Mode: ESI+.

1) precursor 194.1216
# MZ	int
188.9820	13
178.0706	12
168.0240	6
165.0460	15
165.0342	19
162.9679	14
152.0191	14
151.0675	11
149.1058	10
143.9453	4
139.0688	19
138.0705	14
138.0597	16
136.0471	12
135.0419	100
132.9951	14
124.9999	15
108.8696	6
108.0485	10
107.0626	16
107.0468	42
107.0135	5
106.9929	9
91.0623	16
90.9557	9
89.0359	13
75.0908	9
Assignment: Ion formula probably C11H16NO2+. This scan alone may not settle the call. Much of the strong signal is not assigned to this ion. RT = 0.3 min

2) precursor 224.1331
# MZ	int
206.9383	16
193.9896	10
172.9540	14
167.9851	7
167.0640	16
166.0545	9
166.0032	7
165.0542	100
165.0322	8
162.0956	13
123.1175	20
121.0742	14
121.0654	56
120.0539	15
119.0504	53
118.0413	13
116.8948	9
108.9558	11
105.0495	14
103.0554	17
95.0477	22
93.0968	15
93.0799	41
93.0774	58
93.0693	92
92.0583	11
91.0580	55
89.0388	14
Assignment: Unassigned. RT = 0.4 min

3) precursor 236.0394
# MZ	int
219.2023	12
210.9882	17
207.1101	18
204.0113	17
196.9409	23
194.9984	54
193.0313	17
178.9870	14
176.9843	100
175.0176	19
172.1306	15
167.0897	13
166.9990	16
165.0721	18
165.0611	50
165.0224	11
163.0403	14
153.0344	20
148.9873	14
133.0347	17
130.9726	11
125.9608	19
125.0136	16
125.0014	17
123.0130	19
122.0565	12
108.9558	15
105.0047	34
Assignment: Precursor loses CH4O to 204.0113, HNCO to 193.0313. RT = 0.6 min

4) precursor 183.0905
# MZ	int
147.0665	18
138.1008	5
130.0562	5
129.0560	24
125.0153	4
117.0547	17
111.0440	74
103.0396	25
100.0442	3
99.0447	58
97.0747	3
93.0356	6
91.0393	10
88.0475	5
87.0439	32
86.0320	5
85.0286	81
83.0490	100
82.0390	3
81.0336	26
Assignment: Precursor loses 2 H2O to 147.0665, 3 H2O to 129.0560. Formula candidates: C5H16N2O3P+, score 0.18. RT = 0.8 min

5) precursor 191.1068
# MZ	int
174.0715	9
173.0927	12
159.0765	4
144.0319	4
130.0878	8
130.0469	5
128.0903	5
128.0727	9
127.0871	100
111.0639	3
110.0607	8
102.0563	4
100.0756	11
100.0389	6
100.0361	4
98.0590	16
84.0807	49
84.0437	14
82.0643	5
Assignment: Small ions: 84.0807 C5H10N+. Commonly read as 84.0807 (lysine or pipecolate immonium), though other structures fit. RT = 0.9 min

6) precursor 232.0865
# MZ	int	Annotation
187.0825	11
186.1106	11
186.0936	15
186.0769	100	C8H12NO4+
185.1065	3
172.0589	27	C7H10NO4+
168.0658	4
144.0672	6	C6H10NO3+
142.0874	4
140.0683	3
129.0266	4
127.0320	13
126.0563	4
104.1078	4
Assignment: Likely formula C9H13NO6 ([M+H]+, ion C9H14NO6+). Class: Carboxylic acids and derivatives. This scan alone may not settle the call. RT = 0.9 min

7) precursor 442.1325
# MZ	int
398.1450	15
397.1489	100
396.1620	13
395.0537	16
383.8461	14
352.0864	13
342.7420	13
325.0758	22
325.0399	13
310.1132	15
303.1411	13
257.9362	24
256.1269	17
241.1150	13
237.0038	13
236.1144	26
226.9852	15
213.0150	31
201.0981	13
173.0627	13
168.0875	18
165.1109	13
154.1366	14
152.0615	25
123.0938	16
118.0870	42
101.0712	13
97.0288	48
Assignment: Small ions: 118.0870 C5H12NO2+, 101.0712 C4H9N2O+. RT = 1.2 min

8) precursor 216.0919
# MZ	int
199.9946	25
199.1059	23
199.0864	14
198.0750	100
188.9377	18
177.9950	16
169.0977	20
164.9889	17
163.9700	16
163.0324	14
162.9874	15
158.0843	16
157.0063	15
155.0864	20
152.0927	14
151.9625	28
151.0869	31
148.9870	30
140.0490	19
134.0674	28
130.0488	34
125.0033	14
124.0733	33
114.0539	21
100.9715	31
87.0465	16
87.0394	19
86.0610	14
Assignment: Precursor loses C5H7NO3 to 87.0465. Small ions: 86.0610 C4H8NO+. RT = 1.5 min

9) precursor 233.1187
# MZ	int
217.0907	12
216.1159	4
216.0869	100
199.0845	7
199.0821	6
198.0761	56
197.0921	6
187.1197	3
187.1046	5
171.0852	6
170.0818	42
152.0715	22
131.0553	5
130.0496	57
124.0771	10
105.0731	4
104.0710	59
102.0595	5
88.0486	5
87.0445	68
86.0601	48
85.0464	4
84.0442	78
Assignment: Small ions: 87.0445 C4H7O2+, 86.0601 C4H8NO+. RT = 1.5 min

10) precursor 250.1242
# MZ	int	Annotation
233.0932	21	C12H13N2O3+
232.1507	4
232.1360	8
232.1083	74	C12H14N3O2+
189.0637	3
188.0932	4
187.0877	15	C11H11N2O+
186.1028	10	C11H12N3+
173.9832	4
162.0411	6
159.0938	5
148.0591	3
147.0590	3
135.0481	3
130.0607	3
130.0475	4
122.0797	7
121.0754	100	C7H9N2+
118.0647	5	C8H8N+
106.0631	10
104.0485	12	C7H6N+
102.0585	3
94.0652	4
92.0569	5
91.0536	17	C7H7+
89.0382	9	C7H5+
84.0445	18	C4H6NO+
78.0465	5
Assignment: Likely formula C12H15N3O3 ([M+H]+, ion C12H16N3O3+). RT = 1.7 min

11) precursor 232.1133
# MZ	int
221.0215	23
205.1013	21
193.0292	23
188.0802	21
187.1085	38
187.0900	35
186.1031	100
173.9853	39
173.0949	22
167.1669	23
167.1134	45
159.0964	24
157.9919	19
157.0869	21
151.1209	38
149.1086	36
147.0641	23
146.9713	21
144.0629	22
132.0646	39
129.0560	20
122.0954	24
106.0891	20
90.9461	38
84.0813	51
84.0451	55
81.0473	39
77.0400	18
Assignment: Precursor loses HCN to 205.1013, CH3NO to 187.0900. Small ions: 84.0813 C5H10N+, 84.0451 C4H6NO+. Commonly read as 84.0813 (lysine or pipecolate immonium), 84.0451 (glutamate or glutamine fragment), though other structures fit. RT = 1.8 min

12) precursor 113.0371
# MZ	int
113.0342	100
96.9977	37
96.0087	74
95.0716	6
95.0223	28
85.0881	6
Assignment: Precursor loses NH3 to 96.0087. Small ions: 96.0087 C4H2NO2+. RT = 2.4 min

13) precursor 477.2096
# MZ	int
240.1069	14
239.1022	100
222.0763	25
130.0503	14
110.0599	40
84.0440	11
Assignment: Formula candidates: C24H33N2O6S+, score 0.08. RT = 2.7 min

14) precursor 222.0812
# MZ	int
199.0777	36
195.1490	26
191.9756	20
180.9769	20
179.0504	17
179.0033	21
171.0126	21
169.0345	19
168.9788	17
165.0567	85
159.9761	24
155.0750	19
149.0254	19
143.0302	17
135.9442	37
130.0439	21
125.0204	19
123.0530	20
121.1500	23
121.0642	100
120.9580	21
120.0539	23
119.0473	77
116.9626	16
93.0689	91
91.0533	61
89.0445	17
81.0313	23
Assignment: Formula candidates: C8H16NO4S+, score 0.09. RT = 2.8 min

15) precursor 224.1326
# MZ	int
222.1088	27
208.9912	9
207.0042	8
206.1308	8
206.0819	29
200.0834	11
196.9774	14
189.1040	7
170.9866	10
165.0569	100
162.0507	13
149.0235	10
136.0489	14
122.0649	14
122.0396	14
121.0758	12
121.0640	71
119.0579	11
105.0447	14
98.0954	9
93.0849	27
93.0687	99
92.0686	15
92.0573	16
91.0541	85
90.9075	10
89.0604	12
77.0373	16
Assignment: Ion formula C12H18NO3+; adduct and structure open. This scan alone may not settle the call. RT = 2.9 min

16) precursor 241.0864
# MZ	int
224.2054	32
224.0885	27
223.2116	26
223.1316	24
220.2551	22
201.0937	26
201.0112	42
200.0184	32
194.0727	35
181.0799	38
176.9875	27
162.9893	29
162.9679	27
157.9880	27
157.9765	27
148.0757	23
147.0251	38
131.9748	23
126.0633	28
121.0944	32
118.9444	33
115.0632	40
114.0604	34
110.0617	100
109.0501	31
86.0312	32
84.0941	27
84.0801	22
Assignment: Small ions: 84.0801 C5H10N+. Commonly read as 84.0801 (lysine or pipecolate immonium), though other structures fit. RT = 2.9 min

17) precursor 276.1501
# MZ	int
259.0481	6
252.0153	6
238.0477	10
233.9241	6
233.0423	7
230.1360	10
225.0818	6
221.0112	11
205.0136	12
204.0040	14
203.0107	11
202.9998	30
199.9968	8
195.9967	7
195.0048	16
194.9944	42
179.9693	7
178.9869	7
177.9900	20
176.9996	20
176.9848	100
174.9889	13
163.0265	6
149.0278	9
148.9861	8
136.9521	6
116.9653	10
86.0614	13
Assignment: Small ions: 86.0614 C4H8NO+. RT = 3.2 min

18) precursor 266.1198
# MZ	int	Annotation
249.0901	9	C12H13N2O4+
248.1039	20	C12H14N3O3+
221.0944	15	C11H13N2O3+
204.1002	5
203.0815	65	C11H11N2O2+
186.0536	5	C11H8NO2+
176.0904	14
175.0880	75	C10H11N2O+
157.0762	5	C10H9N2+
147.0883	15
145.0771	6	C9H9N2+
138.0728	10
137.0962	7	C9H13O+
137.0710	100	C7H9N2O+
132.0739	5
131.0598	19	C8H7N2+
130.0643	10	C9H8N+
130.0490	40	C5H8NO3+
129.0679	6	C5H9N2O2+
121.0521	30
120.0444	54	C7H6NO+
119.0604	4	C7H7N2+
109.0775	9	C6H9N2+
102.0558	13	C4H8NO2+
93.0598	5
92.0495	55	C6H6N+
84.0442	74	C4H6NO+
83.0591	5	C4H7N2+
Assignment: Likely formula C12H15N3O4 ([M+H]+, ion C12H16N3O4+). RT = 3.2 min

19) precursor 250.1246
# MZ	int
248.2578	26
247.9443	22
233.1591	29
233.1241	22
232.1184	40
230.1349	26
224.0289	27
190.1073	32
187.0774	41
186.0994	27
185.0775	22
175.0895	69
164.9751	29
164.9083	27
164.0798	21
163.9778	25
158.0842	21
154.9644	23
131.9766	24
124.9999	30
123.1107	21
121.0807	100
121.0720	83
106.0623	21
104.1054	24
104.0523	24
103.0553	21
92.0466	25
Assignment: Precursor loses C2H5NO2 to 175.0895, C5H7NO3 to 121.0807. Small ions: 104.1054 C5H14NO+. Commonly read as 104.1054 (choline), though other structures fit. RT = 3.2 min
